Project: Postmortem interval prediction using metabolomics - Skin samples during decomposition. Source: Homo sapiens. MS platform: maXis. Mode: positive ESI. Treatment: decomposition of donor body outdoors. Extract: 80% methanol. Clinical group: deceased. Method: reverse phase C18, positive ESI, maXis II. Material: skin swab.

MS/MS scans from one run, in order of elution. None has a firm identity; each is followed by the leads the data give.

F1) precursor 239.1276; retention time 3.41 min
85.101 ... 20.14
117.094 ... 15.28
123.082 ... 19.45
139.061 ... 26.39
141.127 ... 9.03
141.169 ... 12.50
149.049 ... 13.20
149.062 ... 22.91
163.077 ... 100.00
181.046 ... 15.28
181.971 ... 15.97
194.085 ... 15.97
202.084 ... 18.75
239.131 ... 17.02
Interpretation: The ion is C13H19O4+. A better scan would help confirm this. Much of the strong signal is not assigned to this ion.

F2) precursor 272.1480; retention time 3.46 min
105.038 ... 19.51
149.035 ... 32.45
149.061 ... 100.00 [C9H9O2+]
150.061 ... 13.34
169.086 ... 9.45 [C9H13O3+]
179.063 ... 8.42
207.030 ... 9.65
207.110 ... 10.68
212.093 ... 9.03 [C10H14NO4+]
226.117 ... 11.09
233.082 ... 9.45
255.123 ... 71.24 [C13H19O5+]
257.177 ... 9.03
269.035 ... 10.06
Interpretation: Tentatively 2-[2-(2-hydroxyethoxy)ethoxy]ethyl benzoate, O=C(OCCOCCOCCO)c1ccccc1 (C13H18O5, [M+NH4]+). Class: Benzene and substituted derivatives. A better scan would help confirm this. (p = 0.70).
Chance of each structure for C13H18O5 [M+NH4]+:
  2-[2-(2-hydroxyethoxy)ethoxy]ethyl benzoate, O=C(OCCOCCOCCO)c1ccccc1: 0.70
  other: 0.30

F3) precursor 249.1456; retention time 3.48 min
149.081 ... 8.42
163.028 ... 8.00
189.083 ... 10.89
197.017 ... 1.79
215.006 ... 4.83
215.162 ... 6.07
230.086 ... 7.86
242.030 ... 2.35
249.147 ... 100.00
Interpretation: Best ion formula, uncertain: C15H21O3+. A better scan would help confirm this.

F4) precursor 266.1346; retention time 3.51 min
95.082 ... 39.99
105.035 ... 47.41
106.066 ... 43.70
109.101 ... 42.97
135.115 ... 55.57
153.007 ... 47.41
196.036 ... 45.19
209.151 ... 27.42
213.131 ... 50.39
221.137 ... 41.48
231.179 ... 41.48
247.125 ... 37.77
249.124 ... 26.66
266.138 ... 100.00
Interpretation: Best ion formula, uncertain: C12H21NNaO4+. This ion alone may not settle the call.

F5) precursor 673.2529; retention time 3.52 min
101.052 ... 25.44
151.038 ... 76.71 [C8H7O3+]
163.077 ... 77.44 [C10H11O2+]
169.043 ... 37.28
169.105 ... 24.73
177.098 ... 56.64
181.016 ... 26.17
181.046 ... 100.00
277.096 ... 30.47
313.086 ... 46.61 [C21H13O3+]
315.119 ... 44.43 [C25H15+]
337.105 ... 48.02
343.158 ... 40.87
360.181 ... 32.62
Interpretation: Likely formula C34H40O14 ([M+H]+, ion C34H41O14+). A better scan would help confirm this. (p = 0.77)

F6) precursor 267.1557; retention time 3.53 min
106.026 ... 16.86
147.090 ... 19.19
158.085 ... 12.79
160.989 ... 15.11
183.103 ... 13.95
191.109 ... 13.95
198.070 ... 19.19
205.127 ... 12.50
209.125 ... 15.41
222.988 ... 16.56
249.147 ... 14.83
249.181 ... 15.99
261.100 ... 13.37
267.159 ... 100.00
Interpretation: Best ion formula, uncertain: C15H23O4+. A better scan would help confirm this. Much of the strong signal is not assigned to this ion.

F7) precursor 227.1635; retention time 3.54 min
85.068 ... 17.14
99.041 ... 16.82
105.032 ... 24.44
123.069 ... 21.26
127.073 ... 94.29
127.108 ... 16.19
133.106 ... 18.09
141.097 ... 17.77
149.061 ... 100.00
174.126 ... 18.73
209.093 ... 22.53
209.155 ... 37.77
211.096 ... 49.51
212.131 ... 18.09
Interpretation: Best ion formula, uncertain: C13H23O3+. A better scan would help confirm this. Much of the strong signal is not assigned to this ion.

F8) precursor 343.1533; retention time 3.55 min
105.034 ... 21.29 [C7H5O+]
109.100 ... 9.05 [C8H13+]
111.106 ... 3.82
113.100 ... 3.37
137.090 ... 4.10
141.089 ... 3.65
155.109 ... 12.87
163.076 ... 100.00 [C10H11O2+]
164.076 ... 13.99
173.121 ... 3.43
190.098 ... 3.31
211.083 ... 3.37
279.164 ... 3.82
341.107 ... 3.76
Interpretation: Tentatively Di(propylene glycol) dibenzoate, CC(COCC(C)OC(=O)c1ccccc1)OC(=O)c1ccccc1 (C20H22O5, [M+H]+). A better scan would help confirm this. (p = 0.56).
Chance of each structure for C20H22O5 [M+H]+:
  Di(propylene glycol) dibenzoate, CC(COCC(C)OC(=O)c1ccccc1)OC(=O)c1ccccc1: 0.56
  2-(2-benzoyloxypropoxy)propyl benzoate, CC(COC(=O)c1ccccc1)OCC(C)OC(=O)c1ccccc1: 0.05
  other: 0.39

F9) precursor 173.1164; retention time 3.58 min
91.057 ... 9.88
93.074 ... 20.48
95.086 ... 100.00 [C7H11+]
95.133 ... 9.88
109.096 ... 4.34
113.094 ... 71.58 [C7H13O+]
128.062 ... 10.85
137.071 ... 15.66
137.098 ... 12.29
155.112 ... 38.31
158.110 ... 6.99
Interpretation: Likely formula C9H16O3 ([M+H]+, ion C9H17O3+). A better scan would help confirm this. (p = 0.76)

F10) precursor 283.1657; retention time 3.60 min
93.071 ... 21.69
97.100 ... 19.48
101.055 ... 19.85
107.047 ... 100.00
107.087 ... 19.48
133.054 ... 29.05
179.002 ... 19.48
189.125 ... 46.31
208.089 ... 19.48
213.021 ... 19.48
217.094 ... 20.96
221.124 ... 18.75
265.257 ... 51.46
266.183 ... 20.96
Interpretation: Fragments with one fitting formula: 107.087 C8H11+, 97.100 C7H13+, 93.071 C7H9+. No confident formula. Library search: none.

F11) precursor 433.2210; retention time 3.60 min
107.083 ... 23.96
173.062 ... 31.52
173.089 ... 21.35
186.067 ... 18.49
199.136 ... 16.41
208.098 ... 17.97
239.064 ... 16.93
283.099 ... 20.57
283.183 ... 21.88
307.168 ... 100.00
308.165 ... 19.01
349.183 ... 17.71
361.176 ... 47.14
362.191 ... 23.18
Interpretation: The ion is C24H33O7+. A better scan would help confirm this. Much of the strong signal is not assigned to this ion.

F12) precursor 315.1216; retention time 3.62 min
93.071 ... 4.12 [C7H9+]
99.900 ... 2.73
105.034 ... 23.03 [C7H5O+ benzoyl]
148.997 ... 3.03
149.060 ... 100.00 [C9H9O2+ (*CCOC(=O)c1ccccc1)]
149.988 ... 3.30
150.064 ... 14.49
151.075 ... 2.81
275.173 ... 2.55
313.165 ... 2.55
Interpretation: [M+H]+ of C18H18O5, probably Diethylene glycol dibenzoate, O=C(OCCOCCOC(=O)c1ccccc1)c1ccccc1. A better scan would help confirm this. (p = 0.86).
Chance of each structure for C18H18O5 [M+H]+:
  Diethylene glycol dibenzoate, O=C(OCCOCCOC(=O)c1ccccc1)c1ccccc1: 0.86
  other: 0.14

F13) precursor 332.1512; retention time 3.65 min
105.036 ... 10.34
135.122 ... 3.97
149.006 ... 4.29
149.059 ... 100.00 [C9H9O2+]
150.062 ... 19.25
155.143 ... 3.32
187.111 ... 3.77
189.111 ... 4.35 [C9H17O4+]
212.179 ... 3.51
221.103 ... 3.58
295.190 ... 5.66
299.172 ... 3.51
315.100 ... 5.33
315.132 ... 4.68
Interpretation: The ion is C18H22NO5+. A better scan would help confirm this. (p = 0.96).
Chance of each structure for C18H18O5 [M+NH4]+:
  Diethylene glycol dibenzoate, O=C(OCCOCCOC(=O)c1ccccc1)c1ccccc1: 0.30
  other: 0.70

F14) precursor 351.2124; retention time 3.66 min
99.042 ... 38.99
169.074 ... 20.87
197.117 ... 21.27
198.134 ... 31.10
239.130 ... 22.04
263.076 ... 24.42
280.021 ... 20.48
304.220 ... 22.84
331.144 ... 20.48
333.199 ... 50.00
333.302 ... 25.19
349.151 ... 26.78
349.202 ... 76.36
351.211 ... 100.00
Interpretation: Best ion formula, uncertain: C18H32NaO5+. A better scan would help confirm this.

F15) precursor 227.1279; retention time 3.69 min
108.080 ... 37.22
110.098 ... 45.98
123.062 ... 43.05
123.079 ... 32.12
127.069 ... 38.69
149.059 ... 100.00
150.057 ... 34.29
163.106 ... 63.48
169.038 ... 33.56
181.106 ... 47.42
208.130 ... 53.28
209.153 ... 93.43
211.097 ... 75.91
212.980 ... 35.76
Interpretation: Fragments with one fitting formula: 110.098 C7H12N+. No confident formula. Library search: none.

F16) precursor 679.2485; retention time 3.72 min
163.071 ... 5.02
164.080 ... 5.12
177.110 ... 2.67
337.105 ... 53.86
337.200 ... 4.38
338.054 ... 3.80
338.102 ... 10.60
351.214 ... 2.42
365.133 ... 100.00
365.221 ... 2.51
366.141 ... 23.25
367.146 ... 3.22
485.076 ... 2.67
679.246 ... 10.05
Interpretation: Best ion formula, uncertain: C35H35N8O5S+. A better scan would help confirm this. (p = 0.63).
Chance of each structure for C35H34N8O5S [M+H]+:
  [C-]#[N+]C(=Cc1cc2c(s1)-c1ccc(N(C)CCOC(=O)NCc3ccc(COc4nc(N)nc5nc[nH]c45)cc3)cc1C2(C)C)C(=O)OC: 0.16
  COC(=O)C(C#N)=Cc1cc2c(s1)-c1ccc(N(C)CCOC(=O)NCc3ccc(COc4nc(N)nc5nc[nH]c45)cc3)cc1C2(C)C: 0.09
  other: 0.75

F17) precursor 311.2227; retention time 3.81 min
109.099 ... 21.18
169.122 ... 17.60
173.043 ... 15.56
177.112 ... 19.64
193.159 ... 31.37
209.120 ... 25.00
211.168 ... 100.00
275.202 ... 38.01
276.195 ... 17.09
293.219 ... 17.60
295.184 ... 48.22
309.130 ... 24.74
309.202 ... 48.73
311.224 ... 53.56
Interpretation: Best ion formula, uncertain: C18H31O4+. A better scan would help confirm this. Much of the strong signal is not assigned to this ion.

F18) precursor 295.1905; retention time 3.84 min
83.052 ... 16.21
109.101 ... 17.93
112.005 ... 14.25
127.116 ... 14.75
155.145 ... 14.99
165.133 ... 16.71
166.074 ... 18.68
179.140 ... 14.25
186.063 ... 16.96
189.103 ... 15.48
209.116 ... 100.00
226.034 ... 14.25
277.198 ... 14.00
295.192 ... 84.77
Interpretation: Best ion formula, uncertain: C17H27O4+. A better scan would help confirm this. Much of the strong signal is not assigned to this ion.

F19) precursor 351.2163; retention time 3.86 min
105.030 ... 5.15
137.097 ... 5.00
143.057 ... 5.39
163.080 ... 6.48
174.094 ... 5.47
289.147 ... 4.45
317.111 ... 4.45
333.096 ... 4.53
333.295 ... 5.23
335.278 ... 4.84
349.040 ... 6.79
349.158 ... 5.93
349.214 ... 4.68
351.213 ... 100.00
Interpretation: Best ion formula, uncertain: C20H31O5+. A better scan would help confirm this.

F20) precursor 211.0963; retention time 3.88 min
93.071 ... 8.19 [C7H9+]
97.055 ... 6.35
99.042 ... 11.67
105.034 ... 46.78 [C7H5O+]
119.084 ... 7.27 [C9H11+]
133.098 ... 9.31
135.121 ... 26.10
149.060 ... 100.00 [C9H9O2+]
175.111 ... 11.98
175.146 ... 14.22
193.160 ... 9.93
194.160 ... 6.14
204.996 ... 5.94
211.095 ... 15.36 [C11H15O4+ (precursor)]
Interpretation: Likely formula C11H14O4 ([M+H]+, ion C11H15O4+). (p = 0.81).
Chance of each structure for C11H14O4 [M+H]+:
  2-(2-Hydroxyethoxy)ethyl benzoate, O=C(OCCOCCO)c1ccccc1: 0.20
  other: 0.80

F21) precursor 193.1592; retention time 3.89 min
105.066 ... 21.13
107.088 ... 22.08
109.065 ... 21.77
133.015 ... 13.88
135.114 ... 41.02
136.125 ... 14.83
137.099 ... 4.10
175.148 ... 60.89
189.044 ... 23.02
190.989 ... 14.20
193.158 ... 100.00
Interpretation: Likely formula C13H20O ([M+H]+, ion C13H21O+).

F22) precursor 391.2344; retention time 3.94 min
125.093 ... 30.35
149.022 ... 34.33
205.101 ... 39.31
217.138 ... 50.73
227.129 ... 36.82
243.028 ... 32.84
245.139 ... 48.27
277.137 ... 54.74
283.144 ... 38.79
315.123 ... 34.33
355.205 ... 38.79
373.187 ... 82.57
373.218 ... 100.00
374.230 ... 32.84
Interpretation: The ion is C19H35O8+. A better scan would help confirm this. Much of the strong signal is not assigned to this ion.

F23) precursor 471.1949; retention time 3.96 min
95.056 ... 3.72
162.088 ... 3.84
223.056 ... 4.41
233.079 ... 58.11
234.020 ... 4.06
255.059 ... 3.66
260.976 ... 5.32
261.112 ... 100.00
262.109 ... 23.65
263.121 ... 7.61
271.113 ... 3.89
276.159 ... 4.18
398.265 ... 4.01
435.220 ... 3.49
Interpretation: Likely formula C24H32O8 ([M+Na]+, ion C24H32NaO8+). (p = 0.77)

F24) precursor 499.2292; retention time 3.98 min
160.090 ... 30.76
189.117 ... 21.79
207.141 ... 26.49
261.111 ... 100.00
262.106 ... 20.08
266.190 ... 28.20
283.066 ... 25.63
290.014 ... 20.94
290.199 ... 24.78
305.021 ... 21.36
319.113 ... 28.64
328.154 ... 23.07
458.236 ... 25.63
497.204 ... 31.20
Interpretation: The ion is C26H36NaO8+. This ion alone may not settle the call.

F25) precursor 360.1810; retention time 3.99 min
105.034 ... 17.11 [C7H5O+]
138.066 ... 5.50
149.066 ... 4.98
163.000 ... 4.46
163.076 ... 100.00 [C10H11O2+]
164.051 ... 7.34
164.076 ... 10.48
169.051 ... 4.98 [C8H9O4+]
225.164 ... 4.37 [C17H21+]
272.134 ... 5.76
323.183 ... 4.80
327.211 ... 4.37
341.190 ... 5.15
358.211 ... 4.37
Interpretation: The ion is C20H26NO5+. A better scan would help confirm this. (p = 0.90)

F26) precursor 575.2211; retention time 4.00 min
233.076 ... 5.63 [C11H14NaO4+]
234.063 ... 7.71
248.989 ... 6.53
261.106 ... 36.21
262.085 ... 6.53
267.159 ... 6.17
336.997 ... 6.26
337.056 ... 8.07
337.101 ... 76.12
338.108 ... 19.60
365.083 ... 17.07
365.135 ... 100.00
366.131 ... 27.86
467.186 ... 5.72
Interpretation: Likely formula C31H36O9 ([M+Na]+, ion C31H36NaO9+). A better scan would help confirm this. (p = 0.73)

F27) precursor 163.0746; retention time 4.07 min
90.036 ... 0.88
91.005 ... 0.65
91.054 ... 1.01
105.033 ... 28.74 [C7H5O+]
106.031 ... 1.47
163.075 ... 100.00 [C10H11O2+ (precursor)]
Interpretation: Best ion formula, uncertain: C10H11O2+. May be an in-source fragment. (p = 0.82)

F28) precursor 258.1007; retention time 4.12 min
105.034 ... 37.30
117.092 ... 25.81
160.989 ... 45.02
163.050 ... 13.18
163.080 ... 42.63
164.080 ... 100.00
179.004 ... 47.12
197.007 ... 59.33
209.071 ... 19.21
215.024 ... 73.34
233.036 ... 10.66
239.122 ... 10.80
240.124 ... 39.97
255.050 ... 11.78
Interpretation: Probably not a sample metabolite as such: calcium adduct ion, CaC10H20NO4+. (p = 0.52)

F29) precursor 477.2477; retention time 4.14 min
117.087 ... 19.34
118.087 ... 3.93
133.089 ... 8.32
134.100 ... 3.82
163.077 ... 100.00 [C10H11O2+]
164.077 ... 12.54
231.106 ... 3.88
233.075 ... 3.65
239.127 ... 81.84 [C13H19O4+]
240.134 ... 23.50
245.139 ... 4.83 [C12H21O5+]
267.169 ... 3.82
459.244 ... 5.28
475.268 ... 5.00
Interpretation: Likely formula C13H18O4 ([2M+H]+, ion C26H37O8+). Class: Benzene and substituted derivatives. This ion alone may not settle the call. (p = 0.89)
